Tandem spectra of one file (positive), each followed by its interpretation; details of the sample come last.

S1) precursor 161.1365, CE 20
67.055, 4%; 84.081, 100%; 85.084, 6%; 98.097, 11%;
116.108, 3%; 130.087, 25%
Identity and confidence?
Unknown. Retention time: 15.4 min.

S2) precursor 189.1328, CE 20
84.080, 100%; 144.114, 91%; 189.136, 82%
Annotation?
The ion is C7H17N4O2+. Class: Carboxylic acids and derivatives. Estimated probability 0.95. Retention time: 16.5 min.
Peak assignments: 189.136: precursor; 144.114: C6H14N3O+ (CH3NO lost); 84.080: C5H10N+

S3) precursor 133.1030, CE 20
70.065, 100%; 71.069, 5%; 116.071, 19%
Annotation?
Unassigned. Retention time: 16.7 min.

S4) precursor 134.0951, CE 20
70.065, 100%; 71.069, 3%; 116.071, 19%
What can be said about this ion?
Small ions: 70.065 C4H8N+. Possible markers: 70.065 (proline immonium). Ranked ion formulas (unconfirmed): C9H12N+, score 0.24. Retention time: 16.7 min.

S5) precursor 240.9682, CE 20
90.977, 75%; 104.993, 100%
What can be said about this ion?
Reads as salt cluster ion (C4H5O6Na4+). Estimated probability 0.97. Retention time: 17.1 min.

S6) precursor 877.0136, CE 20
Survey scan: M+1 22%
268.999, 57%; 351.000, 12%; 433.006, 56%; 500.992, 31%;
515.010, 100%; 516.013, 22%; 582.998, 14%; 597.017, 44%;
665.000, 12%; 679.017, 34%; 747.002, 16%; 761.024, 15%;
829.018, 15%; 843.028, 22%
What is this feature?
Precursor loses H2S to 843.028, CH4S to 829.018. Retention time: 17.3 min.

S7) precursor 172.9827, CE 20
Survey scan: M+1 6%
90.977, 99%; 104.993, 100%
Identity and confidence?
Reads as salt cluster ion (C3H4O4Na3+). Estimated probability 0.97. Retention time: 17.5 min.

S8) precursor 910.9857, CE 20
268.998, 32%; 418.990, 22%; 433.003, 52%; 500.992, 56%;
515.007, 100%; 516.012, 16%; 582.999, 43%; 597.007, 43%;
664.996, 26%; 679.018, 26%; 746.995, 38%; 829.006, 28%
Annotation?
Reads as salt cluster ion (C20H31O22ClNa11+). Estimated probability 0.73. Retention time: 17.5 min.

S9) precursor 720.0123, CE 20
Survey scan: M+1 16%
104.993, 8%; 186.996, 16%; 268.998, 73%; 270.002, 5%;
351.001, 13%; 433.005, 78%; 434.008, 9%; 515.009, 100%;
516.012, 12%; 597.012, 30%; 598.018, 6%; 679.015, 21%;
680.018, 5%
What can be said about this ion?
Likely multiply charged ion. This ion alone may not settle the call. Estimated probability 0.90. Retention time: 17.7 min.

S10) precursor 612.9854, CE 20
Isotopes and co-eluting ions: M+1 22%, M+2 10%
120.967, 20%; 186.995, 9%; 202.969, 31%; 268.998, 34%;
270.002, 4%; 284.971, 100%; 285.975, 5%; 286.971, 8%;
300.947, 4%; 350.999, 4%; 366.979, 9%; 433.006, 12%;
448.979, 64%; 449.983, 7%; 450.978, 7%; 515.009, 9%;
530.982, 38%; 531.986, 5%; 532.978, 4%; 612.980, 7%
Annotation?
Likely inorganic or metal-containing ion. Estimated probability 0.80. Retention time: 18.0 min.

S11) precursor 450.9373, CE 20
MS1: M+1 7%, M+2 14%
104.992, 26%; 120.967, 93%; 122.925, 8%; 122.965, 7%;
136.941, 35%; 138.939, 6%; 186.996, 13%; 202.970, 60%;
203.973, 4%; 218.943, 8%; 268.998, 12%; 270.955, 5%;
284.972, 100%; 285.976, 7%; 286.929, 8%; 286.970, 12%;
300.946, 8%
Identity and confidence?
Likely inorganic or metal-containing ion. Estimated probability 0.80. Retention time: 18.2 min.

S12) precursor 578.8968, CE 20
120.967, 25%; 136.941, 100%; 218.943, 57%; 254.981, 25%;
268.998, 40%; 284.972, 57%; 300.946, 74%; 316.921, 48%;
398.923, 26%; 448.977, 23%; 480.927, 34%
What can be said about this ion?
Likely inorganic or metal-containing ion. Estimated probability 0.80. Retention time: 18.2 min.

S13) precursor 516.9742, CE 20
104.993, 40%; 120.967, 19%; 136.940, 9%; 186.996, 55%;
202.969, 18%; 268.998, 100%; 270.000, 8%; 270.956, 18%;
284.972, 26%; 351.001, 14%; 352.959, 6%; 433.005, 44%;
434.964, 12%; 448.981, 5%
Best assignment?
Reads as salt cluster ion (C9H16O14PNa6+). Estimated probability 0.80. Retention time: 18.2 min.

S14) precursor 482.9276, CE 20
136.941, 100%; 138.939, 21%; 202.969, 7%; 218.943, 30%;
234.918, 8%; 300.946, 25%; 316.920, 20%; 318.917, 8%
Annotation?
Likely inorganic or metal-containing ion. Estimated probability 0.80. Retention time: 18.4 min.

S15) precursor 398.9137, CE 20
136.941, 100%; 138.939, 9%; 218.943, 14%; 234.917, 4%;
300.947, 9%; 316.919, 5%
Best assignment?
Likely inorganic or metal-containing ion. Estimated probability 0.80. Retention time: 18.4 min.

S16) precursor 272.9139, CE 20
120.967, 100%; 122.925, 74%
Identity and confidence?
Reads as salt cluster ion (C4H3O4F3NaK2+). Estimated probability 0.95. Retention time: 18.5 min.

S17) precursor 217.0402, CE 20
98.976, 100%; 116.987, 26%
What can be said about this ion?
Likely inorganic or metal-containing ion. This scan alone may not settle the call. Estimated probability 0.78. Retention time: 21.8 min.

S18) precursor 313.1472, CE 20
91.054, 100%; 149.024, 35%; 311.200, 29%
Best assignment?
Likely Benzyl butyl phthalate, CCCCOC(=O)c1ccccc1C(=O)OCc1ccccc1 or a close isomer (C19H20O4, [M+H]+). Class: Benzene and substituted derivatives. Estimated probability 0.84. Retention time: 27.4 min.
Peak assignments: 149.024: C8H5O3+; 91.054: C7H7+
Ranked candidates for C19H20O4 [M+H]+: Benzyl butyl phthalate, CCCCOC(=O)c1ccccc1C(=O)OCc1ccccc1 (0.45); other (0.55)

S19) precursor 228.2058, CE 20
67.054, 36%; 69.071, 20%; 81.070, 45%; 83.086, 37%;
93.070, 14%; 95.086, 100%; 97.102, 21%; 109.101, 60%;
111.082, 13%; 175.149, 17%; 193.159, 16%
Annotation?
Small ions: 97.102 C7H13+, 83.086 C6H11+, 69.071 C5H9+. Ranked ion formulas (unconfirmed): C12H26N3O+, score 0.45. Retention time: 27.6 min.

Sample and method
Sample origin: Homo sapiens
MS platform: Bruker Impact II QqTOF
Method: HILIC; SeQuant ZIC-pHILIC Column; Bruker Impact II QqTOF
Clinical group: compensated NAFLD-related cirrhosis
Material: serum
Sample: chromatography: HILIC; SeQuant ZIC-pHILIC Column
Title: Cirrhosis-related metabolomics study
Repository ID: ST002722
